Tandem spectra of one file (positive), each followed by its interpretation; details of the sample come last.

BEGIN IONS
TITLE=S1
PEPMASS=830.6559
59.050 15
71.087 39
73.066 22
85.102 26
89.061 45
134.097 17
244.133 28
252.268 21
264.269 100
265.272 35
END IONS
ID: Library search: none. Formula: undetermined. Low-mass fragments fit 134.097 C9H12N+, 89.061 C4H9O2+, 85.102 C6H13+, 73.066 C4H9O+, 71.087 C5H11+, 59.050 C3H7O+. RT = 1001 s

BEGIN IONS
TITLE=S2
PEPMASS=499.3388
57.071 3 C4H9+
71.087 4 C5H11+
73.030 3 C3H5O2+
87.045 13 C4H7O2+
89.061 8
100.113 5
101.061 4 C5H9O2+
105.071 6 C8H9+
133.087 4
499.338 100 C29H48NaO5+ (precursor)
END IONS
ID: Ion formula probably C29H48NaO5+. The call may need more than this one scan. (p = 0.58). RT = 997 s.
Structure candidates for C29H48O5 [M+Na]+, most likely first: 0.15 CC1=C(C)C(=O)C(CCC(C)(O)CCCC(C)CCCC(C)CCCC(C)C(=O)O)=C(C)C1=O; 0.06 Cc1c(C)c2c(c(C)c1O)CCC(C)(CCCC(C)CCCC(C)(O)CCCC(C)C(=O)O)O2 (in silico); 0.79 something else

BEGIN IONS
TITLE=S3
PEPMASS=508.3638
57.071 15 C4H9+
71.087 22 C5H11+
73.066 17 C4H9O+
85.102 15 C6H13+
89.061 20
357.279 100 C24H37O2+
358.283 28
367.322 19 C23H43O3+
369.337 13 C23H45O3+
407.269 29 C23H37NO5+•
END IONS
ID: Ion formula probably C29H50NO6+. (p = 0.59). RT = 991 s

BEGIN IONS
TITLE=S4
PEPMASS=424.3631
57.071 19 C4H9+
71.087 26 C5H11+
73.066 6 C4H9O+
85.102 20 C6H13+
89.061 100
133.086 46
177.113 6
239.149 8 C10H23O6+
END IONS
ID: [M+NH4]+ of C22H46O6; a weak lead is Laureth-5, CCCCCCCCCCCCOCCOCCOCCOCCOCCO or something close to it. (p = 0.69). RT = 997 s.
Structure candidates for C22H46O6 [M+NH4]+, most likely first: 0.69 Laureth-5, CCCCCCCCCCCCOCCOCCOCCOCCOCCO; 0.07 CCCCCC(C)CCCCCOCCOCCOCCOCCOCCO; 0.06 CCCCCCCCC(C)CCOCCOCCOCCOCCOCCO; 0.03 CCCCCCC(C)CCCCOCCOCCOCCOCCOCCO; 0.15 something else

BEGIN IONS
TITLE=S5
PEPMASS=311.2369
91.055 100 C7H7+
95.086 23 C7H11+
105.034 32 C7H5O+
109.102 33 C8H13+
111.117 11 C8H15+
143.086 10 C11H11+
149.024 37
157.101 10 C12H13+
209.117 11
237.112 11
END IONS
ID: Ion formula probably C22H31O+. The call may need more than this one scan. (p = 0.51). RT = 996 s

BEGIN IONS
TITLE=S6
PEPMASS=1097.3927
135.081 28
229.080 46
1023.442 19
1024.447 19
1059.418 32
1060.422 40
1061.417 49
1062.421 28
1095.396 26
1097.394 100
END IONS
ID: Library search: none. Formula: undetermined. Neutral losses: HCl to 1061.417. RT = 1003 s

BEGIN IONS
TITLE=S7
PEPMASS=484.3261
57.071 23 C4H9+
71.087 50 C5H11+
73.029 42 C3H5O2+
85.102 27 C6H13+
89.061 33
100.113 14
115.039 100 C5H7O3+
121.065 28 C8H9O+
133.086 17
165.091 26 C10H13O2+
END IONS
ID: Ion C26H46NO7+, likely [M+NH4]+ of C26H42O7; structure open. (p = 0.78). RT = 990 s

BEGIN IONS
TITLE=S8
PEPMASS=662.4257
59.050 29 C3H7O+
73.029 62 C3H5O2+
87.045 26 C4H7O2+
89.061 20
143.071 100
218.103 54 C9H16NO5+
337.253 30 C24H33O+
495.266 70
551.329 22
572.359 20 C33H50NO7+ loss of C4H10O2
END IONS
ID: Ion formula probably C37H60NO9+. (p = 0.53). RT = 1003 s

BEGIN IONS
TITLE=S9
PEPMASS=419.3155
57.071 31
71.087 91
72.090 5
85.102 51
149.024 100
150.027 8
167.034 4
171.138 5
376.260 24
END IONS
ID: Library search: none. Candidate ion formulas, none certain: C26H43O4+ (score 0.86, explains 73%). If C26H43O4+: fragments: 171.138 C10H19O2+, 167.034 C8H7O4+, 149.024 C8H5O3+, 85.102 C6H13+, 71.087 C5H11+, 57.071 C4H9+. RT = 994 s

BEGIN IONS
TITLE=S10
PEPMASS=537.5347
281.295 22 C18H37N2+
282.279 100 C18H36NO+
283.283 20
299.306 24 C18H39N2O+
300.309 5
END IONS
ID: [M+H]+ of C34H68N2O2; a weak lead is N-[2-(hexadecanoylamino)ethyl]hexadecanamide, CCCCCCCCCCCCCCCC(=O)NCCNC(=O)CCCCCCCCCCCCCCC or something close to it. (p = 0.68). RT = 999 s.
Structure candidates for C34H68N2O2 [M+H]+, most likely first: 0.68 N-[2-(hexadecanoylamino)ethyl]hexadecanamide, CCCCCCCCCCCCCCCC(=O)NCCNC(=O)CCCCCCCCCCCCCCC; 0.32 something else

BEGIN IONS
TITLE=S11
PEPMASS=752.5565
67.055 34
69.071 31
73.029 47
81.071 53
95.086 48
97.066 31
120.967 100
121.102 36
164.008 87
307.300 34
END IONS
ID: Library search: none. Formula: undetermined. Low-mass fragments fit 121.102 C9H13+, 97.066 C6H9O+, 95.086 C7H11+, 81.071 C6H9+, 73.029 C3H5O2+, 69.071 C5H9+, 67.055 C5H7+. RT = 993 s

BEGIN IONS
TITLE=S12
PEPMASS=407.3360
57.071 30 C4H9+
69.071 12 C5H9+
71.087 37 C5H11+
73.066 7 C4H9O+
85.102 26 C6H13+
89.061 100
133.087 26
149.024 28
186.222 8
389.285 11
END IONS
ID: [M+H]+ of C22H46O6; probably Laureth-5, CCCCCCCCCCCCOCCOCCOCCOCCOCCO or a near isomer. (p = 0.76). RT = 999 s.
Structure candidates for C22H46O6 [M+H]+, most likely first: 0.14 Laureth-5, CCCCCCCCCCCCOCCOCCOCCOCCOCCO; 0.86 something else

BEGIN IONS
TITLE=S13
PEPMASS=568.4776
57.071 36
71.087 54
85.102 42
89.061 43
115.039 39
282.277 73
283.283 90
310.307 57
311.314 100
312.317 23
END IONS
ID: Ion formula probably C30H66NO8+. RT = 1004 s

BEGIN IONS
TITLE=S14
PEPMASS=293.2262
91.055 35 C7H7+
95.086 100 C7H11+
105.071 29 C8H9+
109.102 58 C8H13+
121.102 36 C9H13+
123.117 24 C9H15+
147.117 37 C11H15+
171.117 58 C13H15+
233.190 21
293.227 53 C22H29+ (precursor)
END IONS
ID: Ion formula probably C22H29+. (p = 0.52). RT = 995 s

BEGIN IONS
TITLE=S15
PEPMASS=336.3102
57.071 18 C4H9+
71.087 22 C5H11+
85.102 17 C6H13+
89.061 100
90.064 5
107.071 5 C4H11O3+
133.086 22
151.097 42 C6H15O4+
END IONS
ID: [M+NH4]+ of C18H38O4; probably Triethylene Glycol Monododecyl Ether, CCCCCCCCCCCCOCCOCCOCCO or a near isomer. (p = 0.79). RT = 1003 s.
Structure candidates for C18H38O4 [M+NH4]+, most likely first: 0.79 Triethylene Glycol Monododecyl Ether, CCCCCCCCCCCCOCCOCCOCCO; 0.03 2-[2-[2-(10-methylundecoxy)ethoxy]ethoxy]ethanol, CC(C)CCCCCCCCCOCCOCCOCCO; 0.18 something else

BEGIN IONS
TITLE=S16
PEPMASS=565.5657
281.295 20 C18H37N2+
282.279 100 C18H36NO+
283.283 20
299.306 23 C18H39N2O+
300.310 4
309.327 21 C20H41N2+
310.310 99 C20H40NO+
311.314 22
327.337 18 C20H43N2O+
328.341 4
END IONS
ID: [M+H]+ of C36H72N2O2; probably N-[2-(hexadecanoylamino)ethyl]octadecanamide, CCCCCCCCCCCCCCCCCC(=O)NCCNC(=O)CCCCCCCCCCCCCCC or a near isomer. (p = 0.73). RT = 990 s.
Structure candidates for C36H72N2O2 [M+H]+, most likely first: 0.73 N-[2-(hexadecanoylamino)ethyl]octadecanamide, CCCCCCCCCCCCCCCCCC(=O)NCCNC(=O)CCCCCCCCCCCCCCC; 0.27 something else

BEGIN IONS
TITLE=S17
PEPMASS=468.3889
57.071 17 C4H9+
71.087 24 C5H11+
73.066 7 C4H9O+
85.102 19 C6H13+
89.061 100
90.064 5
99.118 4 C7H15+
133.086 45
177.112 11
END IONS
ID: [M+NH4]+ of C24H50O7; a weak lead is Hexaethylene glycol monododecyl ether, CCCCCCCCCCCCOCCOCCOCCOCCOCCOCCO or something close to it. (p = 0.56). RT = 994 s.
Structure candidates for C24H50O7 [M+NH4]+, most likely first: 0.56 Hexaethylene glycol monododecyl ether, CCCCCCCCCCCCOCCOCCOCCOCCOCCOCCO; 0.44 something else

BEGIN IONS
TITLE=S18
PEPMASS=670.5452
57.071 42 C4H9+
59.050 30 C3H7O+
71.087 59 C5H11+
73.066 16 C4H9O+
85.102 40 C6H13+
87.045 58 C4H7O2+
89.061 100
105.071 19 C8H9+
117.092 13 C6H13O2+
540.366 21
END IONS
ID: Ion C35H76NO10+, likely [M+NH4]+ of C35H72O10; structure open. Class: Organooxygen compounds. (p = 0.92). RT = 993 s.
Structure candidates for C35H72O10 [M+NH4]+, most likely first: 0.07 CCCCCCCCCCCCOCC(C)OCC(C)OCC(C)OCC(C)OCC(C)OCCOCCOCCOCCO; 0.07 CCCCCCCCCCCCOCCOCCOCCOCCOCCOCCOCCOCCOCCOCCCCC; 0.05 CCCCCCCCCCCCOCCOCCOCCOCCOC(C)COC(C)COC(C)COC(C)COC(C)CO; 0.05 CCCCCCCCCCCCOCCOCCOCCOCCOCCOCCOCCOCCOCCOCC(C)CC; 0.76 something else

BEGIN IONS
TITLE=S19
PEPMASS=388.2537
57.071 6 C4H9+
69.071 5 C5H9+
71.086 5 C5H11+
83.086 5 C6H11+
87.045 9 C4H7O2+
89.061 100 C4H9O2+
100.113 6
133.086 56 C6H13O3+
177.112 12 C8H17O4+
386.296 13
END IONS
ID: [M+NH4]+ of C16H34O9; probably Octaethylene glycol, OCCOCCOCCOCCOCCOCCOCCOCCO or a near isomer. (p = 0.88). RT = 1002 s.
Structure candidates for C16H34O9 [M+NH4]+, most likely first: 0.43 Octaethylene glycol, OCCOCCOCCOCCOCCOCCOCCOCCO; 0.57 something else

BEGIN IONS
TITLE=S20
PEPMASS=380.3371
57.071 19 C4H9+
71.087 26 C5H11+
85.102 19 C6H13+
87.045 11 C4H7O2+
89.061 100
107.071 9 C4H11O3+
133.086 39
151.097 6 C6H15O4+
177.112 6
195.123 21 C8H19O5+
END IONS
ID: [M+NH4]+ of C20H42O5; probably 3,6,9,12-Tetraoxatetracosan-1-ol, CCCCCCCCCCCCOCCOCCOCCOCCO or a near isomer. (p = 0.80). RT = 1000 s.
Structure candidates for C20H42O5 [M+NH4]+, most likely first: 0.80 3,6,9,12-Tetraoxatetracosan-1-ol, CCCCCCCCCCCCOCCOCCOCCOCCO; 0.05 2-[2-[2-[2-(5-methylundecoxy)ethoxy]ethoxy]ethoxy]ethanol, CCCCCCC(C)CCCCOCCOCCOCCOCCO; 0.15 something else

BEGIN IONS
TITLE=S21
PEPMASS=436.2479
57.071 8 C4H9+
71.087 10 C5H11+
73.029 5 C3H5O2+
85.102 6 C6H13+
89.061 14
105.071 100 C8H9+
106.074 9
147.081 73 C10H11O+
148.084 9
209.133 8 C16H17+
END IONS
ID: Ion formula probably C27H34NO4+. (p = 0.59). RT = 990 s

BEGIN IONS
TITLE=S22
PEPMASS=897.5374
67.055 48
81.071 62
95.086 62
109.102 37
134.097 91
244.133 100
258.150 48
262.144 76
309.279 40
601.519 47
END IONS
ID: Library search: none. Formula: undetermined. Low-mass fragments fit 134.097 C9H12N+, 109.102 C8H13+, 95.086 C7H11+, 81.071 C6H9+, 67.055 C5H7+. RT = 999 s

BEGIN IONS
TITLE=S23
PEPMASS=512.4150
57.071 18 C4H9+
71.087 26 C5H11+
73.066 7 C4H9O+
85.102 20 C6H13+
87.045 4 C4H7O2+
89.061 100 C4H9O2+
117.091 5 C6H13O2+
133.086 47 C6H13O3+
177.112 11 C8H17O4+
397.272 5
END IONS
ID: [M+NH4]+ of C26H54O8; a weak lead is Dodecylheptaglycol, CCCCCCCCCCCCOCCOCCOCCOCCOCCOCCOCCO or something close to it. Class: Organooxygen compounds. (p = 0.53). RT = 991 s.
Structure candidates for C26H54O8 [M+NH4]+, most likely first: 0.53 Dodecylheptaglycol, CCCCCCCCCCCCOCCOCCOCCOCCOCCOCCOCCO; 0.47 something else

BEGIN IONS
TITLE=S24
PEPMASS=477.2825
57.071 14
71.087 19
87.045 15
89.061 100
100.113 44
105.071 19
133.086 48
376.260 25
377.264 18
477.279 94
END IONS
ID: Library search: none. Formula: undetermined. Low-mass fragments fit 105.071 C8H9+, 100.113 C6H14N+, 89.061 C4H9O2+, 87.045 C4H7O2+, 71.087 C5H11+, 57.071 C4H9+. RT = 996 s

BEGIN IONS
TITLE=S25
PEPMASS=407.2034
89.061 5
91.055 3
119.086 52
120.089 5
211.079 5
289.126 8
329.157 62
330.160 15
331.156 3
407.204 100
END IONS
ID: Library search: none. Formula: undetermined. Neutral losses: C6H6 to 329.157. Low-mass fragments fit 119.086 C9H11+, 91.055 C7H7+, 89.061 C4H9O2+. RT = 1004 s

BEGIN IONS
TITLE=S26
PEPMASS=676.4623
57.071 6 C4H9+
71.087 12 C5H11+
87.045 100 C4H7O2+
89.061 9 C4H9O2+
100.113 7
135.081 7 C9H11O+
227.083 20
247.206 9 C17H27O+
291.233 9 C19H31O2+
339.290 15 C21H39O3+
END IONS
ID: [M+NH4]+ of C35H62O11; a weak lead is CCCCCCCCCc1ccc(OCCOCCOCCOCCOCCOCCOCCOCCOCCOC(C)=O)cc1 or something close to it. (p = 0.51). RT = 992 s.
Structure candidates for C35H62O11 [M+NH4]+, most likely first: 0.37 CCCCCCCCCc1ccc(OCCOCCOCCOCCOCCOCCOCCOCCOCCOC(C)=O)cc1; 0.10 CCCCCCCCCc1ccc(OCCOCCOCCOCCOCCOCCOCCOCCOCCC(=O)OC)cc1; 0.04 CCCCCCCCCc1ccc(OCCOCCOCCOCCOCCOCCOCCOCCOCCOCC=O)cc1; 0.49 something else

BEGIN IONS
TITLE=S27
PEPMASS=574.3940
71.087 39 C5H11+
73.029 100 C3H5O2+
85.102 23 C6H13+
89.061 43 C4H9O2+
100.113 55
115.039 47 C5H7O3+
121.065 23 C8H9O+
133.086 29 C6H13O3+
165.091 23 C10H13O2+
291.232 25 C19H31O2+
END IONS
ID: Ion formula probably C30H56NO9+. (p = 0.88). RT = 997 s

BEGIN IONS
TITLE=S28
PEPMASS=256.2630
57.071 6 C4H9+
60.046 68 C2H6NO+
71.087 7 C5H11+
85.102 4 C6H13+
89.060 8
95.086 3 C7H11+
133.086 5
142.123 3 C8H16NO+
144.139 21 C8H18NO+
256.264 100 C16H34NO+ (precursor)
END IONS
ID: Ion C16H34NO+, likely [M+H]+ of C16H33NO; structure open. (p = 0.75). RT = 1003 s.
Structure candidates for C16H33NO [M+H]+, most likely first: 0.16 N-tetradecylacetamide, CCCCCCCCCCCCCCNC(C)=O; 0.04 N-tetradecan-2-ylacetamide, CCCCCCCCCCCCC(C)NC(C)=O; 0.80 something else

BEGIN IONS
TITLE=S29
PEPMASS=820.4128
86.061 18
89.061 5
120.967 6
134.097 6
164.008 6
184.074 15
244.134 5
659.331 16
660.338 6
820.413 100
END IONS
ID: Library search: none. Formula: undetermined. Low-mass fragments fit 134.097 C9H12N+, 89.061 C4H9O2+, 86.061 C4H8NO+. RT = 997 s

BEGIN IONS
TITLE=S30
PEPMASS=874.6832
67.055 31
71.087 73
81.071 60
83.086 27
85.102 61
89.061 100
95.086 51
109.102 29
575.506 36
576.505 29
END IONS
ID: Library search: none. Formula: undetermined. Low-mass fragments fit 109.102 C8H13+, 95.086 C7H11+, 89.061 C4H9O2+, 85.102 C6H13+, 83.086 C6H11+, 81.071 C6H9+, 71.087 C5H11+, 67.055 C5H7+. RT = 998 s

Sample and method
Source: Fusarium fujikuroi
Acquired on: Q Exactive
Study design: Fusarium fujikuroi was grown in high- or low-nitrogen ICI medium, with or without conditioned medium from Ralstonia solanacearum GMI1000 or its ralsolamycin-deficient ΔrmyA mutant. The study asks how the bacterial lipopeptide ralsolamycin changes fungal secondary metabolite production.
Material: culture extract
Medium: high-nitrogen ICI medium (60 mM NH4NO3)
Treatment: conditioned medium of R. solanacearum ΔrmyA mutant (no ralsolamycin)
Dataset: Fusarium
Tags: Co-Culture 10% ICI 100% ICI
